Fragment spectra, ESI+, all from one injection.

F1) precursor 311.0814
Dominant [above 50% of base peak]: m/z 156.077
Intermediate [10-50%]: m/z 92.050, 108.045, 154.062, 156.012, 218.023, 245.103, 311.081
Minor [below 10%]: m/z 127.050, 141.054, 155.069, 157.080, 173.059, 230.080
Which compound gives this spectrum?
Likely Sulfadimethoxine, COc1cc(NS(=O)(=O)c2ccc(N)cc2)nc(OC)n1 (C12H14N4O4S, [M+H]+). Likely class: Benzene and substituted derivatives. Estimated probability 0.79. RT = 233 s.
Ranked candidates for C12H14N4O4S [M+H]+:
Sulfadimethoxine, COc1cc(NS(=O)(=O)c2ccc(N)cc2)nc(OC)n1: 0.79
sulphamoprine, COc1cc(OC)nc(NS(=O)(=O)c2ccc(N)cc2)n1: 0.09
Sulfadoxine, COc1ncnc(NS(=O)(=O)c2ccc(N)cc2)c1OC: 0.05
not listed: 0.07
Fragment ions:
m/z 92.050 C6H6N+ (piece *c1ccc(N)cc1)
m/z 108.045 C6H6NO+
m/z 154.062 C6H8N3O2+ (piece *Nc1cc(OC)nc(OC)n1)
m/z 156.012 C6H6NO2S+ (piece *S(=O)(=O)c1ccc(N)cc1)
m/z 156.077 C6H10N3O2+ (piece *Nc1cc(OC)nc(OC)n1)
m/z 218.023 C6H8N3O4S+ (piece *S(=O)(=O)Nc1cc(OC)nc(OC)n1)
m/z 245.103 C12H13N4O2+ (loss of H2O2S)
m/z 311.081 C12H15N4O4S+ precursor

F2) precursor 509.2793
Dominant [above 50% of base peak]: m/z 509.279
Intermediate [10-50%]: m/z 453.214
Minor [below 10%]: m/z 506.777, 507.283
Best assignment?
[M+Na]+ of C29H43O4P; best candidate, uncertain: CC(C)(C)c1cc2c(c(C(C)(C)C)c1)OP(=O)(O)Oc1c(cc(C(C)(C)C)cc1C(C)(C)C)C2. Another ion of the same compound would help confirm this. Estimated probability 0.53. RT = 469 s.
Fragment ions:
m/z 453.214 C25H35NaO4P+ (loss of C4H8)
m/z 509.279 C29H43NaO4P+ precursor

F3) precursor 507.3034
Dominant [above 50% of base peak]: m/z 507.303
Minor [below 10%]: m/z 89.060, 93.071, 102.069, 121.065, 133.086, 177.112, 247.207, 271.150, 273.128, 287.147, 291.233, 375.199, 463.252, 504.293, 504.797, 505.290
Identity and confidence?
Small ions: 93.071 C7H9+, 89.060 C4H9O2+. Formula: undetermined. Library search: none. RT = 422 s

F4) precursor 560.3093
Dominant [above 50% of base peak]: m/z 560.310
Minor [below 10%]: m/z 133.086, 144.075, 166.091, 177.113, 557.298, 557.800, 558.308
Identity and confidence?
Best ion formula, uncertain: C27H46NO11+. This scan alone may not settle the call. RT = 239 s

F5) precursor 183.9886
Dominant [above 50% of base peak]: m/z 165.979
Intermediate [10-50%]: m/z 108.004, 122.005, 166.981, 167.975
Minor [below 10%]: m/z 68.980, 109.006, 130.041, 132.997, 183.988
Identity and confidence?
[M+H]+ of C7H5NOS2; best candidate, uncertain: 2-hydroxysulfanyl-1,3-benzothiazole, OSc1nc2ccccc2s1. Estimated probability 0.60. RT = 248 s.
Ranked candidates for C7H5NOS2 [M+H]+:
2-hydroxysulfanyl-1,3-benzothiazole, OSc1nc2ccccc2s1: 0.60
not listed: 0.40
Fragment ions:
m/z 68.980 C3HS+
m/z 122.005 C6H4NS+ (loss of CH2OS)
m/z 165.979 C7H4NS2+ (loss of H2O)
m/z 183.988 C7H6NOS2+ precursor

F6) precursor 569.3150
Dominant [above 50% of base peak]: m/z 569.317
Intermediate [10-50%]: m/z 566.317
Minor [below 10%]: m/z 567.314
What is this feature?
Ion formula C24H50NaO13+; adduct and structure open. Another ion of the same compound would help confirm this. RT = 200 s

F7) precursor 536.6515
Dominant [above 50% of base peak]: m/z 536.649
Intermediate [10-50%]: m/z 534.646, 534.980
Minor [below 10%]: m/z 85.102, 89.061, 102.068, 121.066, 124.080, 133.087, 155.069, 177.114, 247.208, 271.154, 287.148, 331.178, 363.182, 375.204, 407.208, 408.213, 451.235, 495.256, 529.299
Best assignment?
Small ions: 89.061 C4H9O2+, 85.102 C6H13+. Formula: undetermined. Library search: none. RT = 415 s

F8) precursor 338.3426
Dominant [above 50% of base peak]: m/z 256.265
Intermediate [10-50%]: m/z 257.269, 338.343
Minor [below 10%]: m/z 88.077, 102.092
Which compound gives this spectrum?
[M+H]+ of C22H43NO; probably N-cyclohexylhexadecanamide, CCCCCCCCCCCCCCCC(=O)NC1CCCCC1 or a near isomer. Estimated probability 0.75. RT = 546 s.
Ranked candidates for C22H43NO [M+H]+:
N-cyclohexylhexadecanamide, CCCCCCCCCCCCCCCC(=O)NC1CCCCC1: 0.75
not listed: 0.25
Fragment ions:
m/z 88.077 C4H10NO+
m/z 256.265 C16H34NO+ (loss of C6H10)
m/z 338.343 C22H44NO+ precursor

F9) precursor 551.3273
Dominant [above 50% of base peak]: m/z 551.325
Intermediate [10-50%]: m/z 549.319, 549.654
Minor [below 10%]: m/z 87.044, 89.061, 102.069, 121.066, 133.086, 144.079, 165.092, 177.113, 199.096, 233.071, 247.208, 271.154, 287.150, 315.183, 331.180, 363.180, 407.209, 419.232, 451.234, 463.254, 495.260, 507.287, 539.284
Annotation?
Small ions: 89.061 C4H9O2+, 87.044 C4H7O2+. Formula: undetermined. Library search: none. RT = 414 s

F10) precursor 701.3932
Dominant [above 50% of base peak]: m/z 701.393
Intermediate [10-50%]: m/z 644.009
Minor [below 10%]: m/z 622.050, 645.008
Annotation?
Ion formula C30H62NaO16+; adduct and structure open. Another ion of the same compound would help confirm this. RT = 211 s

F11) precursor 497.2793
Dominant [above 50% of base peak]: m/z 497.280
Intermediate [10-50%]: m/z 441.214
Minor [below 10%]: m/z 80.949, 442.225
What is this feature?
[M+Na]+ of C28H43O4P; best candidate, uncertain: bis(2,4-ditert-butylphenyl) hydrogen phosphate, CC(C)(C)c1ccc(OP(=O)(O)Oc2ccc(C(C)(C)C)cc2C(C)(C)C)c(C(C)(C)C)c1. Another ion of the same compound would help confirm this. Estimated probability 0.54. RT = 482 s.
Fragment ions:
m/z 441.214 C24H35NaO4P+ (loss of C4H8)
m/z 497.280 C28H43NaO4P+ precursor

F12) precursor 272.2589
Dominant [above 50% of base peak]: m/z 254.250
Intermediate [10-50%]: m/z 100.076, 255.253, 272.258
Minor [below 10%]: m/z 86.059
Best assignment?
C16H34NO2+; most likely C16H33NO2 as [M+H]+. No structure assigned. Estimated probability 0.81. RT = 322 s.
Ranked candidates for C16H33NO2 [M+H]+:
CCCCCCCCCCCCN1CCOC(O)C1 (in silico): 0.11
not listed: 0.89
Fragment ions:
m/z 86.059 C4H8NO+
m/z 100.076 C5H10NO+
m/z 254.250 C16H32NO+ (loss of H2O)
m/z 272.258 C16H34NO2+ precursor

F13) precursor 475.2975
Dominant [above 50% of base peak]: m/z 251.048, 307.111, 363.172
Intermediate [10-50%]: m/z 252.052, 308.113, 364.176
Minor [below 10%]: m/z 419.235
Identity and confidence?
[M+H]+ of C28H43O4P; best candidate, uncertain: bis(2,4-ditert-butylphenyl) hydrogen phosphate, CC(C)(C)c1ccc(OP(=O)(O)Oc2ccc(C(C)(C)C)cc2C(C)(C)C)c(C(C)(C)C)c1. Estimated probability 0.57. RT = 481 s.
Ranked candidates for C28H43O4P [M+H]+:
bis(2,4-ditert-butylphenyl) hydrogen phosphate, CC(C)(C)c1ccc(OP(=O)(O)Oc2ccc(C(C)(C)C)cc2C(C)(C)C)c(C(C)(C)C)c1: 0.57
not listed: 0.43
Fragment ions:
m/z 307.111 C16H20O4P+
m/z 363.172 C20H28O4P+
m/z 419.235 C24H36O4P+ (loss of C4H8)

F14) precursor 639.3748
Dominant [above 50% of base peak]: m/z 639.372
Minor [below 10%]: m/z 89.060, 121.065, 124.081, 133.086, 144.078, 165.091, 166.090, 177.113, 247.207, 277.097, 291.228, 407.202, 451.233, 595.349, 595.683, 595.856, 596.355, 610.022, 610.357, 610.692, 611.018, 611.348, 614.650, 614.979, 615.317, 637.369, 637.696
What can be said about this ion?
Mass differences fit C2H4 to 611.348. Small ions: 89.060 C4H9O2+. Formula: undetermined. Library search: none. RT = 411 s

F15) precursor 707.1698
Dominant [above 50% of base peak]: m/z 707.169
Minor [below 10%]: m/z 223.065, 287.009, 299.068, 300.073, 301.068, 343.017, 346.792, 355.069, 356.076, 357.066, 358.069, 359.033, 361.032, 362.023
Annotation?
Reads as siloxane background ion. This scan alone may not settle the call. Estimated probability 0.93. RT = 574 s

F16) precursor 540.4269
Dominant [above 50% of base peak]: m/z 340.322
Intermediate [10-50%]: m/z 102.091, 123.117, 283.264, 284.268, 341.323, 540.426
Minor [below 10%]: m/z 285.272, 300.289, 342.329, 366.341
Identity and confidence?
C31H58NO6+; most likely C31H57NO6 as [M+H]+. No structure assigned. Estimated probability 0.81. RT = 447 s.
Ranked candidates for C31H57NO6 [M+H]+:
CCCCCCCCCCCCCCCC(=O)OCCN1C(C)(C)CC(OC(=O)CCC(=O)O)CC1(C)C (in silico): 0.23
not listed: 0.77
Fragment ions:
m/z 102.091 C5H12NO+
m/z 123.117 C9H15+
m/z 283.264 C18H35O2+
m/z 340.322 C21H42NO2+
m/z 366.341 C23H44NO2+
m/z 540.426 C31H58NO6+ precursor

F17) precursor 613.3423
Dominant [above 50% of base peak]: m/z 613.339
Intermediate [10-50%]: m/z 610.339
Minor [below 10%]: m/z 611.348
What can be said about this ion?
Ion formula C26H54NaO14+; adduct and structure open. Another ion of the same compound would help confirm this. RT = 205 s

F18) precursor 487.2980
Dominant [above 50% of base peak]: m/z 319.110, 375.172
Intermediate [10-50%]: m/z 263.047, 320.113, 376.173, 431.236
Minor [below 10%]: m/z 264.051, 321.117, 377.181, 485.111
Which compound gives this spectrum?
[M+H]+ of C29H43O4P; best candidate, uncertain: CC(C)(C)c1cc2c(c(C(C)(C)C)c1)OP(=O)(O)Oc1c(cc(C(C)(C)C)cc1C(C)(C)C)C2. Estimated probability 0.58. RT = 468 s.
Ranked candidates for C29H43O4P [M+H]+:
CC(C)(C)c1cc2c(c(C(C)(C)C)c1)OP(=O)(O)Oc1c(cc(C(C)(C)C)cc1C(C)(C)C)C2: 0.58
not listed: 0.42
Fragment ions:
m/z 319.110 C17H20O4P+
m/z 375.172 C21H28O4P+
m/z 431.236 C25H36O4P+ (loss of C4H8)

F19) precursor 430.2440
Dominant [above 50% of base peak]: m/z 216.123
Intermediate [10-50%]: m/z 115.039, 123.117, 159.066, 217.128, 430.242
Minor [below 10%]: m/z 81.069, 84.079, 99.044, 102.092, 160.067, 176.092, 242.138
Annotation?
Likely COC(=O)CCC(=O)OCCN1C(C)(C)CC(OC(=O)CCC(=O)OC)CC1(C)C (C21H35NO8, [M+H]+). Likely class: Carboxylic acids and derivatives. Estimated probability 0.78. RT = 205 s.
Ranked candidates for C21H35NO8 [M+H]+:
COC(=O)CCC(=O)OCCN1C(C)(C)CC(OC(=O)CCC(=O)OC)CC1(C)C: 0.78
not listed: 0.22
Fragment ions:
m/z 81.069 C6H9+
m/z 99.044 C5H7O2+
m/z 102.092 C5H12NO+
m/z 115.039 C5H7O3+ (piece *C(=O)CCC(=O)OC)
m/z 123.117 C9H15+
m/z 159.066 C7H11O4+ (piece *CCOC(=O)CCC(=O)OC)
m/z 216.123 C10H18NO4+
m/z 242.138 C12H20NO4+
m/z 430.242 C21H36NO8+ precursor

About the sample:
Species named by the depositors: Homo sapiens
Acquired on: maXis
Preparation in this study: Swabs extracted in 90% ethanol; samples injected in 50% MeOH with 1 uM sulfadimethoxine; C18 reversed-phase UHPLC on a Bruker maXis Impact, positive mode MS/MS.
Sample metadata: method: C18 RP-UHPLC, positive, Bruker maXis Impact
Title: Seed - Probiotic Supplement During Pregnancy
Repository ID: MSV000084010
